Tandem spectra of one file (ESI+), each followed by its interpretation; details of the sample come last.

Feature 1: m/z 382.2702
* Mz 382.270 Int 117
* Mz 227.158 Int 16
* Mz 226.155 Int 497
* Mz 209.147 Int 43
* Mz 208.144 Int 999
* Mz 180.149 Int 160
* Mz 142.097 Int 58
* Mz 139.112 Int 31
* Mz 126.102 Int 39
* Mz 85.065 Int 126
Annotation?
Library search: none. No formula scored well. Small ions: 142.097 C6H12N3O+, 85.065 C5H9O+. It comes off at 216 s.

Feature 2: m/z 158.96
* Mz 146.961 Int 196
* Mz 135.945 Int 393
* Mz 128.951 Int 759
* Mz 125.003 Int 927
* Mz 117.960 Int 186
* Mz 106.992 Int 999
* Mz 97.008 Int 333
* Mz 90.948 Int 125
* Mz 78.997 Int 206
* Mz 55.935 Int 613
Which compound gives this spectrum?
Likely inorganic or metal-containing ion. It comes off at 216 s.

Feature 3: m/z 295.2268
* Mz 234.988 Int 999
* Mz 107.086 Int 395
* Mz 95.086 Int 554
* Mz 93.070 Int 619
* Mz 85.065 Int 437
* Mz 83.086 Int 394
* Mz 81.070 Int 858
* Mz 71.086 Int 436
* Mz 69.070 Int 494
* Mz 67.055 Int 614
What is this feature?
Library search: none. No formula scored well. Small ions: 107.086 C8H11+, 95.086 C7H11+, 93.070 C7H9+, 85.065 C5H9O+, 83.086 C6H11+, 81.070 C6H9+, 71.086 C5H11+, 69.070 C5H9+, 67.055 C5H7+. It comes off at 217 s.

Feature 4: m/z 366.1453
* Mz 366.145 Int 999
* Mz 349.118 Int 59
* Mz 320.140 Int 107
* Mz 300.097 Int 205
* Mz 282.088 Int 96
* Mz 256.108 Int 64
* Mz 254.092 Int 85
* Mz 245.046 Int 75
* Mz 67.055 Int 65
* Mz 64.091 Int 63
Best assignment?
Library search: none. No formula scored well. Small ions: 67.055 C5H7+. It comes off at 218 s.

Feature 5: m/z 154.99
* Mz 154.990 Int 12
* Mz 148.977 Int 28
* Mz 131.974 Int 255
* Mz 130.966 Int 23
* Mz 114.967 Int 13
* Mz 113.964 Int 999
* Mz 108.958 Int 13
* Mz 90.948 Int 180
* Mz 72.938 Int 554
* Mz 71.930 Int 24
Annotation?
Likely inorganic or metal-containing ion. It comes off at 219 s.

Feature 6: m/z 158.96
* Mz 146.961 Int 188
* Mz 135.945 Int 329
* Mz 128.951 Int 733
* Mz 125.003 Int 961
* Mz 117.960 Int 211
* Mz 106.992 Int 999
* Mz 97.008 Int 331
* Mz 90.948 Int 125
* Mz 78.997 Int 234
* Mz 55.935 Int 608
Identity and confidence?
Likely inorganic or metal-containing ion. It comes off at 220 s.

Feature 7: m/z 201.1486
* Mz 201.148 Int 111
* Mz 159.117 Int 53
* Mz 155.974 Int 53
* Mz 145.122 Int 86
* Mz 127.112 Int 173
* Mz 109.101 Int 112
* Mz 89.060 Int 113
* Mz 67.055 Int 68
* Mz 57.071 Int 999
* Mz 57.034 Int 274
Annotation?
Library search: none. No formula scored well. Small ions: 127.112 C8H15O+, 109.101 C8H13+, 89.060 C4H9O2+. It comes off at 220 s.

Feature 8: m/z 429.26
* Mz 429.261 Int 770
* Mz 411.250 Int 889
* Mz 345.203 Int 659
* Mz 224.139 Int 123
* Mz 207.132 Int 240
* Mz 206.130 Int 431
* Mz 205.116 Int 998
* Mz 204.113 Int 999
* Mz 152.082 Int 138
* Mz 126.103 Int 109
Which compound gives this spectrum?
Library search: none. No formula scored well. Small ions: 152.082 C7H10N3O+, 126.103 C6H12N3+. It comes off at 220 s.

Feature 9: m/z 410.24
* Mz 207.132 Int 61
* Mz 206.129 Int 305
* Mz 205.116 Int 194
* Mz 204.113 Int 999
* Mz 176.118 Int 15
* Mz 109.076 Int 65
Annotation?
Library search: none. No formula scored well. Small ions: 109.076 C6H9N2+. It comes off at 221 s.

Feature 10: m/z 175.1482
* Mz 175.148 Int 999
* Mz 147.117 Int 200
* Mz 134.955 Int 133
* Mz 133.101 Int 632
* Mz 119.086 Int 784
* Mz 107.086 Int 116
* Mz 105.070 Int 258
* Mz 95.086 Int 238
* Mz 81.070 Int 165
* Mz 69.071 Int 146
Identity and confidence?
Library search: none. No formula scored well. Small ions: 147.117 C11H15+, 133.101 C10H13+, 119.086 C9H11+, 107.086 C8H11+, 105.070 C8H9+, 95.086 C7H11+, 81.070 C6H9+, 69.071 C5H9+. It comes off at 222 s.

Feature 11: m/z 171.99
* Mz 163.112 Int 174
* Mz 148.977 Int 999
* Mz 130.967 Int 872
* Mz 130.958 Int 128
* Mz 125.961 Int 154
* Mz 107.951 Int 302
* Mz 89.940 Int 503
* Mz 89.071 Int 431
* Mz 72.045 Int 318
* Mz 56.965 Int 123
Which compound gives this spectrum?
Likely inorganic or metal-containing ion. It comes off at 222 s.

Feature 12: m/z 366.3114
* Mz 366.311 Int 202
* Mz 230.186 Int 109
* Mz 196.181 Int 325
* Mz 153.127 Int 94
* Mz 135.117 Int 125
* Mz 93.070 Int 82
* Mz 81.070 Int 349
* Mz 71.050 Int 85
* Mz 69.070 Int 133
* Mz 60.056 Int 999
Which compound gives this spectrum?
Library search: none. No formula scored well. Small ions: 153.127 C10H17O+, 135.117 C10H15+, 93.070 C7H9+, 81.070 C6H9+, 71.050 C4H7O+, 69.070 C5H9+. It comes off at 222 s.

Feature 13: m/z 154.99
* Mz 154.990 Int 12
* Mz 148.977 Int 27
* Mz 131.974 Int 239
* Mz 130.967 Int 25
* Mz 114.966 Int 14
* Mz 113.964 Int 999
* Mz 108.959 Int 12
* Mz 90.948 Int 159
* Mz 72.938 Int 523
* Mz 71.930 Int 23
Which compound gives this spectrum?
Likely inorganic or metal-containing ion. It comes off at 223 s.

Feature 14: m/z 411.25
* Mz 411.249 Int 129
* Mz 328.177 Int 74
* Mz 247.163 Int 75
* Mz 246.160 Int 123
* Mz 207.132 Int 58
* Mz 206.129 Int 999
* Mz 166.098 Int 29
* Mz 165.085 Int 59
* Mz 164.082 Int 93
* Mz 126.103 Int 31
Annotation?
The ion at 206.129 would be the monomer if this is a proton-bound dimer. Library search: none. No formula scored well. It comes off at 223 s.

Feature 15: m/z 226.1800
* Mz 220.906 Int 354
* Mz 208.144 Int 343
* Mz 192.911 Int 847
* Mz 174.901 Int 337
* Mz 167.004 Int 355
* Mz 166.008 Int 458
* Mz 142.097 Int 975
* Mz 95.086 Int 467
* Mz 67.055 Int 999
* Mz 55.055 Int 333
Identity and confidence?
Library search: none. No formula scored well. Small ions: 95.086 C7H11+, 67.055 C5H7+, 55.055 C4H7+. It comes off at 223 s.

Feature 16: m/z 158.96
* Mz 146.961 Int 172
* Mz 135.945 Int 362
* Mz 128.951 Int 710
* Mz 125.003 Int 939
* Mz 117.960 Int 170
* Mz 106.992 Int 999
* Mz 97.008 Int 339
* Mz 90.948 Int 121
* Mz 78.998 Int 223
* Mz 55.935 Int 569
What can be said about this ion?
Likely inorganic or metal-containing ion. It comes off at 223 s.

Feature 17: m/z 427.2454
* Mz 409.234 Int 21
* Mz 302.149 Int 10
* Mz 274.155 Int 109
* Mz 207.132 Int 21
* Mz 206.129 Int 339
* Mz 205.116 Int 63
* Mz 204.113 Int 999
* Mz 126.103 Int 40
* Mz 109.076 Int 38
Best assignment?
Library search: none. No formula scored well. It comes off at 225 s.

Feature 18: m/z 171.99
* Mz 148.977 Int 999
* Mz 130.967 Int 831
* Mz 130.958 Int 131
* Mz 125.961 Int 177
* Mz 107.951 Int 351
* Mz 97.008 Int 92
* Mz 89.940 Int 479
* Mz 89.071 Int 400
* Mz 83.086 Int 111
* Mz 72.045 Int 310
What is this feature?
Likely inorganic or metal-containing ion. It comes off at 226 s.

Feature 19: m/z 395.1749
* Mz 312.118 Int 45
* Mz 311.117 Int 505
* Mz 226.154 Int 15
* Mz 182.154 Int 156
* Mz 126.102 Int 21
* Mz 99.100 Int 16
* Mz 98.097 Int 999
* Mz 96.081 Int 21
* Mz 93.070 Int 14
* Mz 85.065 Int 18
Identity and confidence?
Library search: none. No formula scored well. Small ions: 98.097 C6H12N+. It comes off at 226 s.

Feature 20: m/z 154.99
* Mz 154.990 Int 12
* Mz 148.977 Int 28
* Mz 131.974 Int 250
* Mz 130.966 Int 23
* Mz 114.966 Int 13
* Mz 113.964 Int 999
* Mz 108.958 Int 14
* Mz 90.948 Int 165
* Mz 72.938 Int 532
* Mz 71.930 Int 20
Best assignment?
Likely inorganic or metal-containing ion. It comes off at 226 s.

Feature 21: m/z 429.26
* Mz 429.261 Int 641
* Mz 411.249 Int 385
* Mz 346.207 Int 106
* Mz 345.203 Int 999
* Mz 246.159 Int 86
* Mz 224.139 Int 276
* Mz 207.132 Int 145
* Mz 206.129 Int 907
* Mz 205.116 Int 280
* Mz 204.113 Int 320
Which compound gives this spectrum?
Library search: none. No formula scored well. It comes off at 226 s.

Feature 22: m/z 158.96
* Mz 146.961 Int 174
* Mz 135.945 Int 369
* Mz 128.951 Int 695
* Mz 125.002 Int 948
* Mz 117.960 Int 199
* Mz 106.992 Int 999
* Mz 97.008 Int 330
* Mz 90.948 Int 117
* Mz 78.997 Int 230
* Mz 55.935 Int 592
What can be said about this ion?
Likely inorganic or metal-containing ion. It comes off at 227 s.

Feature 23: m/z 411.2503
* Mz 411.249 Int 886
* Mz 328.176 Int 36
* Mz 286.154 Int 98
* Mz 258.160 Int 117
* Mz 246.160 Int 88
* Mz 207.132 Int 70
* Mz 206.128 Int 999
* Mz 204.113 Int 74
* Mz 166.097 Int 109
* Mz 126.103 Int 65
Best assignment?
The ion at 206.128 would be the monomer if this is a proton-bound dimer. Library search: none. No formula scored well. Small ions: 126.103 C6H12N3+. It comes off at 227 s.

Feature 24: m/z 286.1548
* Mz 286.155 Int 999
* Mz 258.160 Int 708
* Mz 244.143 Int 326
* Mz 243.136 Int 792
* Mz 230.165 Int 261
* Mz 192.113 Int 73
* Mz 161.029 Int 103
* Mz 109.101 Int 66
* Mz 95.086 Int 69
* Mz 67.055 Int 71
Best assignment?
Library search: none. No formula scored well. Small ions: 109.101 C8H13+, 95.086 C7H11+, 67.055 C5H7+. It comes off at 227 s.

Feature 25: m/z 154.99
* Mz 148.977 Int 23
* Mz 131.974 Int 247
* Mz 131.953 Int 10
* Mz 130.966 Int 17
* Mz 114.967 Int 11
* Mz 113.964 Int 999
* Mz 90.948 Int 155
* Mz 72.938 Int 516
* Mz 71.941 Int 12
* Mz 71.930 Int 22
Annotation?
Likely inorganic or metal-containing ion. It comes off at 229 s.

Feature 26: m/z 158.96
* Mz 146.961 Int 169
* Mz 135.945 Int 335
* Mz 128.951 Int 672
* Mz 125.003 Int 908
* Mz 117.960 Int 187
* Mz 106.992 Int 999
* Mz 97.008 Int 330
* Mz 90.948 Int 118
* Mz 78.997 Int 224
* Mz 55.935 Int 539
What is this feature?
Likely inorganic or metal-containing ion. It comes off at 230 s.

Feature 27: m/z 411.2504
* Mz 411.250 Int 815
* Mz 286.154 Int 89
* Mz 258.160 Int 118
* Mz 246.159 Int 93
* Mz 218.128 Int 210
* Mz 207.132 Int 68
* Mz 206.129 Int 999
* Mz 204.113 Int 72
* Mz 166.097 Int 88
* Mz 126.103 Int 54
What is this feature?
The ion at 206.129 would be the monomer if this is a proton-bound dimer. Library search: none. No formula scored well. Small ions: 166.097 C8H12N3O+, 126.103 C6H12N3+. It comes off at 231 s.

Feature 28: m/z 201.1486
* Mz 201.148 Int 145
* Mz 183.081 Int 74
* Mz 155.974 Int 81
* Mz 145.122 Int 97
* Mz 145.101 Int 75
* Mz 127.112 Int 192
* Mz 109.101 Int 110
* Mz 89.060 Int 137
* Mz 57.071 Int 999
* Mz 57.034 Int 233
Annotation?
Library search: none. No formula scored well. Small ions: 127.112 C8H15O+, 109.101 C8H13+, 89.060 C4H9O2+, 57.071 C4H9+, 57.034 C3H5O+. It comes off at 231 s.

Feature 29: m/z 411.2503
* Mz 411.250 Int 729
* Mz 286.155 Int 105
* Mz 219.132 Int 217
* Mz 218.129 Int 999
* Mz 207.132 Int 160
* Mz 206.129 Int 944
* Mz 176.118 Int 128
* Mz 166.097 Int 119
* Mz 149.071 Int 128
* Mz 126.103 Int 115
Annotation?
The ion at 206.129 would be the monomer if this is a proton-bound dimer. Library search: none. No formula scored well. Small ions: 166.097 C8H12N3O+, 126.103 C6H12N3+. It comes off at 231 s.

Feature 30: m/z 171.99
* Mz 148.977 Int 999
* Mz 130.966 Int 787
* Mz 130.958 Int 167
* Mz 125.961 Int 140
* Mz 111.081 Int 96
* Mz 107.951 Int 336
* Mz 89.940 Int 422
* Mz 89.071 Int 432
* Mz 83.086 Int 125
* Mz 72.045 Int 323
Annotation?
Likely inorganic or metal-containing ion. It comes off at 233 s.

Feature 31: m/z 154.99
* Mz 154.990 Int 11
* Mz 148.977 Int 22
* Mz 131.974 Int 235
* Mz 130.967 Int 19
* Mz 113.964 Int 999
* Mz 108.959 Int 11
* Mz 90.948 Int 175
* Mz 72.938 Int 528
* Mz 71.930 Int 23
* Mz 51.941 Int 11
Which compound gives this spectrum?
Likely inorganic or metal-containing ion. It comes off at 233 s.

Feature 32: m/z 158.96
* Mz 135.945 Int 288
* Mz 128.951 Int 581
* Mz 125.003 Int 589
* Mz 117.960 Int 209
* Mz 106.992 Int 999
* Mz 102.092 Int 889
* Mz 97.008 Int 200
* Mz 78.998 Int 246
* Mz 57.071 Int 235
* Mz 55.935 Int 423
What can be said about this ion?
Reads as calcium adduct ion (CaC4H2NO2Na+). It comes off at 233 s.

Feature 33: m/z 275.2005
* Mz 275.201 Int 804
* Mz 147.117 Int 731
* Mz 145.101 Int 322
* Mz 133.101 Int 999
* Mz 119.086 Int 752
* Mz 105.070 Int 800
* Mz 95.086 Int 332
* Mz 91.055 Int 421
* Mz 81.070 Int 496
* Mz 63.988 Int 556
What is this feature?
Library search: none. No formula scored well. Small ions: 147.117 C11H15+, 145.101 C11H13+, 133.101 C10H13+, 119.086 C9H11+, 105.070 C8H9+, 95.086 C7H11+, 91.055 C7H7+, 81.070 C6H9+. Commonly read as 91.055 (benzyl or tropylium), though other structures fit. It comes off at 234 s.

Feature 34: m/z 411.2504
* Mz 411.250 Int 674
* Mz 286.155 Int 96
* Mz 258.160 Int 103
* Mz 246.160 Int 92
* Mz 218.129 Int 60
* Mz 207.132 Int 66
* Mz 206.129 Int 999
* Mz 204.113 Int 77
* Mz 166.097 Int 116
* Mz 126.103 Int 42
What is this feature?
The ion at 206.129 would be the monomer if this is a proton-bound dimer. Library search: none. No formula scored well. Small ions: 166.097 C8H12N3O+. It comes off at 234 s.

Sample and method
Species: Euphorbiaceae
MS platform: Q-Exactive Plus
Preparation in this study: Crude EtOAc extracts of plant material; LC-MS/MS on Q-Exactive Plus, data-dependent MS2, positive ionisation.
Extract: ethyl acetate
Method: Q-Exactive Plus, ddMS2, positive mode
Setting: New Caledonia
Material: plant crude extract
Dataset: New Caledonian Euphorbiaceae part2
